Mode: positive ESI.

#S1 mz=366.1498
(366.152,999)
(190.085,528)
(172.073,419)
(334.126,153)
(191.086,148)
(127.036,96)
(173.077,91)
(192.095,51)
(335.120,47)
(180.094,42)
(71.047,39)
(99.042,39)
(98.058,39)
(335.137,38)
Precursor loses CH4O to 334.126. RT = 0.5 min

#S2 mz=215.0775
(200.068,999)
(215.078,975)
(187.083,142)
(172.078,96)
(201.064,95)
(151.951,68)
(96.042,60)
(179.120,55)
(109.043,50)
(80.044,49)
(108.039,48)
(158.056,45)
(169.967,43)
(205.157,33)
Precursor loses CO to 187.083. Ranked ion formulas (unconfirmed): C7H11N4O4+ (51% of fragment height). If right, neutral C7H10N4O4, [M+H]+. Assuming C7H11N4O4+: assigned ions: 187.083 C6H11N4O3+, 158.056 C5H8N3O3+. RT = 0.5 min

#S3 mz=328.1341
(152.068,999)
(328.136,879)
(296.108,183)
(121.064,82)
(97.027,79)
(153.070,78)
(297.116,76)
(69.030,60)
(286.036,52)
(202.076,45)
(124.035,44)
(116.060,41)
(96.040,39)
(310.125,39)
Precursor loses CH4O to 296.108. Ranked ion formulas (unconfirmed): C13H23NNaO7+ (74% of fragment height). RT = 0.7 min

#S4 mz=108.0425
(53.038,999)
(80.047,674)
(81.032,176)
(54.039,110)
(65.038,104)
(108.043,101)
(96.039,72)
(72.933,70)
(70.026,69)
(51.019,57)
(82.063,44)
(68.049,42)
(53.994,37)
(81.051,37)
Precursor loses HCN to 81.032, CO to 80.047. RT = 0.8 min

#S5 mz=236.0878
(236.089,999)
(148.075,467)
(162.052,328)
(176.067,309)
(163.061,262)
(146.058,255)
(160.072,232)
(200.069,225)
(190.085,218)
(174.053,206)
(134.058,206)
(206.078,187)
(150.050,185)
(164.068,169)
Ion formula probably C10H15NNaO4+. Confidence 0.66. RT = 0.8 min.
Fragment ions: 236.089 = precursor | 206.078 = C9H13NNaO3+ (loss of CH2O) | 190.085 = C9H13NNaO2+ (loss of CH2O2) | 176.067 = C8H11NNaO2+ (loss of C2H4O2) | 164.068 = C7H11NNaO2+ (loss of C3H4O2) | 162.052 = C7H9NNaO2+ (loss of C3H6O2) | 160.072 = C8H11NNaO+ (loss of C2H4O3) | 148.075 = C9H10NO+ (loss of CH5NaO3) | 146.058 = C7H9NNaO+ (loss of C3H6O3)
Possible structures for C10H15NO4 [M+Na]+ (probability): kainic acid, C=C(C)C1CNC(C(=O)O)C1CC(=O)O 0.23 | not listed 0.77

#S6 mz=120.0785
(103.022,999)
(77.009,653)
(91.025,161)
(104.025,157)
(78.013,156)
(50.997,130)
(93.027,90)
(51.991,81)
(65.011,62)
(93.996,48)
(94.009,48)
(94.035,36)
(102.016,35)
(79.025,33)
Ion formula probably C6H11NNa+. Another ion of the same compound would help confirm this. Much of the strong signal is not assigned to this ion. RT = 1.4 min

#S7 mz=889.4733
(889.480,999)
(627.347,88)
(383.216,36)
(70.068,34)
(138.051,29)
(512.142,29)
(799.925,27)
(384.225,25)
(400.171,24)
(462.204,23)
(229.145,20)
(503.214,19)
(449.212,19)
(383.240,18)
Tentatively CCC(C)C(NC(=O)C1CCCN1C(=O)CNC(=O)C1CCCN1C(=O)C(Cc1ccccc1)NC(=O)C1CCCN1C(=O)C(Cc1ccc(O)cc1)NC(=O)C(N)C(C)C)C(=O)O or a related isomer (C46H64N8O10, [M+H]+). Class: Carboxylic acids and derivatives. This scan alone may not settle the call. Confidence 0.50. RT = 1.4 min.
Possible structures for C46H64N8O10 [M+H]+ (probability): CCC(C)C(NC(=O)C1CCCN1C(=O)CNC(=O)C1CCCN1C(=O)C(Cc1ccccc1)NC(=O)C1CCCN1C(=O)C(Cc1ccc(O)cc1)NC(=O)C(N)C(C)C)C(=O)O 0.34 | not listed 0.66

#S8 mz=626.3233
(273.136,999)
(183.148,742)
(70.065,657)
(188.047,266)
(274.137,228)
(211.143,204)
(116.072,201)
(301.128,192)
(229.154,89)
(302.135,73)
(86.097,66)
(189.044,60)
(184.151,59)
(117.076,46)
Ion formula probably C31H44N7O7+. Confidence 0.83. RT = 1.7 min.
Fragment ions: 229.154 = C11H21N2O3+ | 211.143 = C11H19N2O2+ | 183.148 = C10H19N2O+ | 116.072 = C5H10NO2+ | 86.097 = C5H12N+ | 70.065 = C4H8N+

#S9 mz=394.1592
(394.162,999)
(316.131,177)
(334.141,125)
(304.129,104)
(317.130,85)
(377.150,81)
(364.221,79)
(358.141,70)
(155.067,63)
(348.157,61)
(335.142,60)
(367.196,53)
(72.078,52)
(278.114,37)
Precursor loses 2 H2O to 358.141, C2H4O2 to 334.141. RT = 1.8 min

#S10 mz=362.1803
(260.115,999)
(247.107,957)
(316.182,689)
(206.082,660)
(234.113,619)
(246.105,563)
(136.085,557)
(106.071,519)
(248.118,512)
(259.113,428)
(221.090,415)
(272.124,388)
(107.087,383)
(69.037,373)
Fragments with one fitting formula: 107.087 C8H11+. RT = 2.1 min

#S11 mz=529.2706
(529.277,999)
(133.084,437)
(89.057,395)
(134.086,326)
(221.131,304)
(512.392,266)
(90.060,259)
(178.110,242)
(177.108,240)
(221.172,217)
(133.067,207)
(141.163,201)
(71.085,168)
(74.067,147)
Fragments with one fitting formula: 141.163 C10H21+, 71.085 C5H11+. RT = 2.3 min

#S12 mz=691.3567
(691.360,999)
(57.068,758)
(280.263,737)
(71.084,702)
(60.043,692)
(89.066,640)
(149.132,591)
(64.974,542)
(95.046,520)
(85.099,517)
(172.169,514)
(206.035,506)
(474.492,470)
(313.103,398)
Fragments with one fitting formula: 149.132 C11H17+, 60.043 C2H6NO+. RT = 2.8 min

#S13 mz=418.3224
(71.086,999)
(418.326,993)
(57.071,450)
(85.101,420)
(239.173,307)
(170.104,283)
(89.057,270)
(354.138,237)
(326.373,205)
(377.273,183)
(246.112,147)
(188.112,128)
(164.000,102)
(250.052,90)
Fragments with one fitting formula: 85.101 C6H13+, 71.086 C5H11+, 57.071 C4H9+. RT = 3.2 min

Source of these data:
Species: Antarctic bacteria
MS platform: Agilent QTOF
Medium: SBD
Treatment: sodium nitroprusside (SNP)
Data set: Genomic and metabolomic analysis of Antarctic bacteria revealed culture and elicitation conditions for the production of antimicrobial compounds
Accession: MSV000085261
